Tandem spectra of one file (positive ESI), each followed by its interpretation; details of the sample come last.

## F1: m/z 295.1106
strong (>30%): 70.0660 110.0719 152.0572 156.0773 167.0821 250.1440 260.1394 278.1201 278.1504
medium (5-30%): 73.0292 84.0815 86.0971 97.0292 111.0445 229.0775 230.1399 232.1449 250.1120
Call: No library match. No confident formula. Small ions: 167.0821 C8H11N2O2+, 111.0445 C6H7O2+, 97.0292 C5H5O2+, 86.0971 C5H12N+, 84.0815 C5H10N+, 73.0292 C3H5O2+. Commonly read as 86.0971 (leucine or isoleucine immonium), though other structures fit. Elutes at 314 s.

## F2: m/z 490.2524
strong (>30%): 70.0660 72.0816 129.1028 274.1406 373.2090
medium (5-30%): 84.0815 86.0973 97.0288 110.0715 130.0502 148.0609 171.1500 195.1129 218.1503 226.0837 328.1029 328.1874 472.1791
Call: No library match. No confident formula. Small ions: 171.1500 C9H19N2O+, 148.0609 C5H10NO4+, 130.0502 C5H8NO3+, 129.1028 C6H13N2O+, 110.0715 C5H8N3+, 97.0288 C5H5O2+, 86.0973 C5H12N+, 84.0815 C5H10N+, 72.0816 C4H10N+, 70.0660 C4H8N+. Commonly read as 110.0715 (histidine immonium), 86.0973 (leucine or isoleucine immonium), 84.0815 (lysine or pipecolate immonium), though other structures fit. Elutes at 315 s.

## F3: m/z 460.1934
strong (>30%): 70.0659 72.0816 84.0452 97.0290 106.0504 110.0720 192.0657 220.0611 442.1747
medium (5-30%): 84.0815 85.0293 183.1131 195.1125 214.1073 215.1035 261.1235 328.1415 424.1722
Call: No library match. No confident formula. Small ions: 110.0720 C5H8N3+, 106.0504 C3H8NO3+, 97.0290 C5H5O2+, 85.0293 C4H5O2+, 84.0815 C5H10N+, 84.0452 C4H6NO+, 72.0816 C4H10N+, 70.0659 C4H8N+. Commonly read as 110.0720 (histidine immonium), 84.0815 (lysine or pipecolate immonium), 84.0452 (glutamate or glutamine fragment), though other structures fit. Elutes at 315 s.

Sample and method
Source given for the study: cereal vinegar sediment (food)
Mass spectrometer: Q Exactive HF-X
This injection: method: positive mode, HSS T3, Q Exactive HF-X; extract: 80% methanol; material: cereal vinegar sediment
Project: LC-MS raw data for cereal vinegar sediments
